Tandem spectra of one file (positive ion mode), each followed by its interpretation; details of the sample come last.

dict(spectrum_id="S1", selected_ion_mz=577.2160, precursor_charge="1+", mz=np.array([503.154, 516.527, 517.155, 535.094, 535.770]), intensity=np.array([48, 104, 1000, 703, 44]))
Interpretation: Reads as siloxane background ion. This scan alone may not settle the call. RT 15.6 min.

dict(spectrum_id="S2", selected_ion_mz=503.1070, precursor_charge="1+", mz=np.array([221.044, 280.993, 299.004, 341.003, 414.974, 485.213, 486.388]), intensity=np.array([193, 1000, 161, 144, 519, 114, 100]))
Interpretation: Reads as siloxane background ion. This scan alone may not settle the call. RT 15.7 min.

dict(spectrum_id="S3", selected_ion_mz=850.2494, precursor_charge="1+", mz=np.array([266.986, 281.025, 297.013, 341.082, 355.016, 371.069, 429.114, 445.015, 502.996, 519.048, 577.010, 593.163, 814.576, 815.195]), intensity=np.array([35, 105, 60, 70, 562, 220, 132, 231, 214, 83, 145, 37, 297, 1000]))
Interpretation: Reads as siloxane background ion. This scan alone may not settle the call. RT 15.9 min.

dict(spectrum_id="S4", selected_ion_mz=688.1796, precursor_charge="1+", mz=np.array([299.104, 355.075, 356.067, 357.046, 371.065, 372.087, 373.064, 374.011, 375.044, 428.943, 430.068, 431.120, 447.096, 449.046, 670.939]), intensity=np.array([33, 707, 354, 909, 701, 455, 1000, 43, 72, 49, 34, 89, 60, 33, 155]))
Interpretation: Reads as siloxane background ion. This scan alone may not settle the call. RT 16.2 min.

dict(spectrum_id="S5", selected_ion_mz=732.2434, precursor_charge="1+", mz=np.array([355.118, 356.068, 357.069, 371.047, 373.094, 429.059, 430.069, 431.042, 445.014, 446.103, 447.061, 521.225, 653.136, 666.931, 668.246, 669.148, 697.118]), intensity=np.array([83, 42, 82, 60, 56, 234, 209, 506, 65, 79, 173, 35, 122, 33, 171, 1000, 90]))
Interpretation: Reads as siloxane background ion. This scan alone may not settle the call. RT 16.3 min.

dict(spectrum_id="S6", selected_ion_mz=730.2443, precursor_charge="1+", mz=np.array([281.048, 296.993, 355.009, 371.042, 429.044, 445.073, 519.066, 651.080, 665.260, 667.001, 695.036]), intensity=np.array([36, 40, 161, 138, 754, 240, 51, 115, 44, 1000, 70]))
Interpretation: Reads as siloxane background ion. This scan alone may not settle the call. RT 16.5 min.

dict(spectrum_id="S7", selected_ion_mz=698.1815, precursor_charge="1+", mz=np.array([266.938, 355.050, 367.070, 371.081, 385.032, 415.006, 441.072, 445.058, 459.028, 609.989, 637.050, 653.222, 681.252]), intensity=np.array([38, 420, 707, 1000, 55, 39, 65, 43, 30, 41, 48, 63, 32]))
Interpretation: Reads as siloxane background ion. This scan alone may not settle the call. RT 16.5 min.

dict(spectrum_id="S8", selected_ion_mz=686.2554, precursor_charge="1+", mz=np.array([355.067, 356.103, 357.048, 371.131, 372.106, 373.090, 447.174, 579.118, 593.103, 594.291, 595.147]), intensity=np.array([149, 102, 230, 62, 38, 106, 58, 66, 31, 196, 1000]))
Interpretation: Reads as siloxane background ion. This scan alone may not settle the call. RT 16.6 min.

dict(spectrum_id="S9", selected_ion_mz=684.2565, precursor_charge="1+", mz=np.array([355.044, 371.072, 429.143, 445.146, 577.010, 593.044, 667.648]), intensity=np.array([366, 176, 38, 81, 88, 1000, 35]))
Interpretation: Reads as siloxane background ion. This scan alone may not settle the call. RT 16.8 min.

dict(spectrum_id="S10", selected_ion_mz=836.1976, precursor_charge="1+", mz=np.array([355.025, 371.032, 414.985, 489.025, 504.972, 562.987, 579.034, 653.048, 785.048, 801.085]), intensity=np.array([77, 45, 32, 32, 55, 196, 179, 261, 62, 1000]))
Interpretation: Reads as siloxane background ion. This scan alone may not settle the call. RT 16.9 min.

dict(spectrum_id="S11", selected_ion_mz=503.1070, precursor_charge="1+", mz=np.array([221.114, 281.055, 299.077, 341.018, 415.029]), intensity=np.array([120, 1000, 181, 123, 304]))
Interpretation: Reads as siloxane background ion. This scan alone may not settle the call. RT 17.2 min.

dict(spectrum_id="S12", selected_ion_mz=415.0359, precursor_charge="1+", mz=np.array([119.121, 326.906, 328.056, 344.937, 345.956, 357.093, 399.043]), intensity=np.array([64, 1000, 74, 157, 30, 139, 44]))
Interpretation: Reads as inorganic or metal-containing ion. This scan alone may not settle the call. RT 17.2 min.

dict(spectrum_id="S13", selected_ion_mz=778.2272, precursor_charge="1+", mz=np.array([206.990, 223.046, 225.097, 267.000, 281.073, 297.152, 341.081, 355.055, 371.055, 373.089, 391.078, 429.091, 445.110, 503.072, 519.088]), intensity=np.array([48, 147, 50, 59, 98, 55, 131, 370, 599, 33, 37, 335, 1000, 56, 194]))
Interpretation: Reads as siloxane background ion. This scan alone may not settle the call. RT 17.3 min.

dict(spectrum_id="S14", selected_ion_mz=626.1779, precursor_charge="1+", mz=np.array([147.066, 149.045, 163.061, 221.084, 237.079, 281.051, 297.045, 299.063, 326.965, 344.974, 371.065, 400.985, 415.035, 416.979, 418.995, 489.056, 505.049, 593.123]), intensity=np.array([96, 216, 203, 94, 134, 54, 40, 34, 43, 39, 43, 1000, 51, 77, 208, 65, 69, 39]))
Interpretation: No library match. Formula candidates: C27H32NO16+ (92% of fragment height). RT 17.3 min.

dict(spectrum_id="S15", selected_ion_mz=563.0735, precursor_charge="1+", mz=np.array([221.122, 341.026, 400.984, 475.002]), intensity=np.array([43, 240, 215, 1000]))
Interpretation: Reads as siloxane background ion. This scan alone may not settle the call. RT 17.4 min.

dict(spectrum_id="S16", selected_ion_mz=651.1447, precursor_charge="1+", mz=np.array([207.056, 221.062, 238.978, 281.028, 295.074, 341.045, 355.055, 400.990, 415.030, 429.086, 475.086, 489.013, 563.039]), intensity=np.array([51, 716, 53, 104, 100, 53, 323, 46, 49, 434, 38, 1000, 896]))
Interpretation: Reads as siloxane background ion. This scan alone may not settle the call. RT 17.4 min.

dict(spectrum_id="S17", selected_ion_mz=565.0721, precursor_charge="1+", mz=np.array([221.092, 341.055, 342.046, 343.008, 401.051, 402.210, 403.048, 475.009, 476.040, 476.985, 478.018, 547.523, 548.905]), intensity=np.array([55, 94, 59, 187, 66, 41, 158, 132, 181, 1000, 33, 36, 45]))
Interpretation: Reads as siloxane background ion. This scan alone may not settle the call. RT 17.4 min.

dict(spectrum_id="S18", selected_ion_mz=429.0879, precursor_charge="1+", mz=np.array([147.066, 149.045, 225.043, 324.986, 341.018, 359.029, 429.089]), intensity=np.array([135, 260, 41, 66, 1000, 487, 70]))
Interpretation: Reads as siloxane background ion. RT 17.6 min.

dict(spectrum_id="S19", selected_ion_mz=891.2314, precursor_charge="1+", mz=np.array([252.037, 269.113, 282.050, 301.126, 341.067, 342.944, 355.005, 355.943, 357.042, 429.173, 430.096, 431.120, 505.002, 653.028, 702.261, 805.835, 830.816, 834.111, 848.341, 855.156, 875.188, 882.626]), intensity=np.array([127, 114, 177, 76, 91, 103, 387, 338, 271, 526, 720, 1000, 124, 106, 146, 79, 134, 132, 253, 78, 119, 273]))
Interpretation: Tentative composition C42H44NaO20+. This scan alone may not settle the call. RT 17.6 min.
Annotated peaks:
  355.005 C15H8NaO9+
  269.113 C15H18NaO3+

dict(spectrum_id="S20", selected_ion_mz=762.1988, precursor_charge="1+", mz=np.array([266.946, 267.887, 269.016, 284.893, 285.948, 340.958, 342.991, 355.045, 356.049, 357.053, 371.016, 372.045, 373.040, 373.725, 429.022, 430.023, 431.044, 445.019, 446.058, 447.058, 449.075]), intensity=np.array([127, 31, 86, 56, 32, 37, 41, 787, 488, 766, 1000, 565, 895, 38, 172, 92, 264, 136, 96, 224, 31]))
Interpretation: Reads as siloxane background ion. This scan alone may not settle the call. RT 18.0 min.

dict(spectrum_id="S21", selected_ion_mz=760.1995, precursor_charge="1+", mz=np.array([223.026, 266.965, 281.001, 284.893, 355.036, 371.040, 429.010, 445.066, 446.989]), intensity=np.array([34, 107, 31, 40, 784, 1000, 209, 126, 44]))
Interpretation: Reads as siloxane background ion. This scan alone may not settle the call. RT 18.1 min.

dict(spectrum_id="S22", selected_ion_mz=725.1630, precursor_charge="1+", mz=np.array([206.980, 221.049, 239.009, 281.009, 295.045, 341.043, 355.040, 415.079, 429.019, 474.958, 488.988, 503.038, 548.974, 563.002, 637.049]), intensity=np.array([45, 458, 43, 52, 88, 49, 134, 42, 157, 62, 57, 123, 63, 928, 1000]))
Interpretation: Reads as siloxane background ion. This scan alone may not settle the call. RT 18.1 min.

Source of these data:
Instrument: LTQ Velos ETD
Method: lipidomics LC-MS/MS positive mode
Run type: blank
Data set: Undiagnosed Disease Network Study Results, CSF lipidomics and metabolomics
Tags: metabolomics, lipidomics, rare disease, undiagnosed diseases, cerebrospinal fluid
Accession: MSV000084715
